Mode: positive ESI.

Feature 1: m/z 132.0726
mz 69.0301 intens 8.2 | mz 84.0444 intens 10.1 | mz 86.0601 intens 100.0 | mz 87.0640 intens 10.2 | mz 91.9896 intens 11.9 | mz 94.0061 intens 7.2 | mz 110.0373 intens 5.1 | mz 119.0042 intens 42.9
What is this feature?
No annotation. Elutes at 0.3 min.

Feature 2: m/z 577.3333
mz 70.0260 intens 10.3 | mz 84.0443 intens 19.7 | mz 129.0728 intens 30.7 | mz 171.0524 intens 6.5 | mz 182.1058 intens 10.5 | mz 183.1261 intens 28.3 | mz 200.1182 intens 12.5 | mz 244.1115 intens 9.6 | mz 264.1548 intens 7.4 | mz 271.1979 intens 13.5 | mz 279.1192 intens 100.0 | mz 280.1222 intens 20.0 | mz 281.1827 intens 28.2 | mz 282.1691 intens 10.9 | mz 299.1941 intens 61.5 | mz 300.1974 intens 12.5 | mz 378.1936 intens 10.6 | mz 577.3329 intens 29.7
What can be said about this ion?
Small ions: 84.0443 C4H6NO+. Commonly read as 84.0443 (glutamate or glutamine fragment), though other structures fit. Elutes at 0.8 min.

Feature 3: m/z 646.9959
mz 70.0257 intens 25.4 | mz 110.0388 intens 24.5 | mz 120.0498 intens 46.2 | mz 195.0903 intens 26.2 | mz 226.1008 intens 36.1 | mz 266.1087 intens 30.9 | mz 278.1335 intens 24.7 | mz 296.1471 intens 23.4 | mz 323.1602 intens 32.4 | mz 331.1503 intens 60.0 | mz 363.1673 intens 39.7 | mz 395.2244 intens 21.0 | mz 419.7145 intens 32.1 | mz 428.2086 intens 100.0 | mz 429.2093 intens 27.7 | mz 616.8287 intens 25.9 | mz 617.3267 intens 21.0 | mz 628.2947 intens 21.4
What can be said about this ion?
No annotation. Elutes at 4.2 min.

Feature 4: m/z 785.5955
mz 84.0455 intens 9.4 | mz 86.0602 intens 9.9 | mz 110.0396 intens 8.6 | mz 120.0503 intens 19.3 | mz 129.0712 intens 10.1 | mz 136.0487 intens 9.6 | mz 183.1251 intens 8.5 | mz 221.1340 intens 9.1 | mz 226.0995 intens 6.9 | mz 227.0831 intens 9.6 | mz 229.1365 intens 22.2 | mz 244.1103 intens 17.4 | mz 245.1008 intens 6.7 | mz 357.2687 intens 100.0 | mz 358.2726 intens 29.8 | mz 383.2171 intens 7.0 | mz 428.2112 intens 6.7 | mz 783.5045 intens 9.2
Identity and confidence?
Small ions: 86.0602 C4H8NO+. Elutes at 4.3 min.

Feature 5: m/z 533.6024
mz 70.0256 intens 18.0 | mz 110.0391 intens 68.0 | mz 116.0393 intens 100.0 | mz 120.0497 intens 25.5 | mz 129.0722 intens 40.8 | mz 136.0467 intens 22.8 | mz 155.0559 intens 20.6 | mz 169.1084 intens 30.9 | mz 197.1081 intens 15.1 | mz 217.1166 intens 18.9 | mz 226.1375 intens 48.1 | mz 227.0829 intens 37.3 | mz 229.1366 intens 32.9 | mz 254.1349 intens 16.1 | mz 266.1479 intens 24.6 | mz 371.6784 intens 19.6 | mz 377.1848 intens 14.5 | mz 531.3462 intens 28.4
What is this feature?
Small ions: 169.1084 C7H13N4O+. Elutes at 4.7 min.

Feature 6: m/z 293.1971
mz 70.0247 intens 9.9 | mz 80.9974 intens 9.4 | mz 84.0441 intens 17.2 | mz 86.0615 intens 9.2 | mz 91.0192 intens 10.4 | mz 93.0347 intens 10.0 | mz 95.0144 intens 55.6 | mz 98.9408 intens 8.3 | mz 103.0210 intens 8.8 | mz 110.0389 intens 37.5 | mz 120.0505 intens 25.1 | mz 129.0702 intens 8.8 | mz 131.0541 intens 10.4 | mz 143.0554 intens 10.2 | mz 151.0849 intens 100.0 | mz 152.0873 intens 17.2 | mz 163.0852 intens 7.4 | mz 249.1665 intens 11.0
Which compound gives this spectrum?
Small ions: 84.0441 C4H6NO+. Commonly read as 84.0441 (glutamate or glutamine fragment), though other structures fit. Elutes at 4.8 min.

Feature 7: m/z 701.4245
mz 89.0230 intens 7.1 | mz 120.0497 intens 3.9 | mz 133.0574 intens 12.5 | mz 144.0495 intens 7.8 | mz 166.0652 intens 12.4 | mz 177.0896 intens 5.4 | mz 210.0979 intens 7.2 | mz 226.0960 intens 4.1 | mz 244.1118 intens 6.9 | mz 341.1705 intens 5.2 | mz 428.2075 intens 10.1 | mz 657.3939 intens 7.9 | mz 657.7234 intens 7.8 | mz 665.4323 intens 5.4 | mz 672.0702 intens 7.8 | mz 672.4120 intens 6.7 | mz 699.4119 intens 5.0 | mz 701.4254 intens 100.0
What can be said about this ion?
Small ions: 89.0230 C3H5O3+. Elutes at 5.2 min.

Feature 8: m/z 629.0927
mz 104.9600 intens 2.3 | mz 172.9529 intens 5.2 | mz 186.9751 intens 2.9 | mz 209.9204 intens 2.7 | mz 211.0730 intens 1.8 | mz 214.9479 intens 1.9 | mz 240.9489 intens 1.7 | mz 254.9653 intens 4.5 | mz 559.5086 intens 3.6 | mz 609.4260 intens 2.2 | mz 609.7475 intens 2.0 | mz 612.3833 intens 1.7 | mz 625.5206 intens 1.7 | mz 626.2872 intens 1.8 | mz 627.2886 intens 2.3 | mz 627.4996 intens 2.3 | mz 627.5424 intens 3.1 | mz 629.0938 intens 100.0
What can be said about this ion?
Reads as inorganic or metal-containing ion. (p = 0.65). Elutes at 7.7 min.

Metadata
Instrument: impact HD
Study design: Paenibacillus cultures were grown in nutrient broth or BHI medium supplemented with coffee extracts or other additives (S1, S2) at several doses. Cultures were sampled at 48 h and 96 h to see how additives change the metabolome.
Run type: medium control
Material: bacterial culture extract
Time: 48 h
Medium: BHI
Project: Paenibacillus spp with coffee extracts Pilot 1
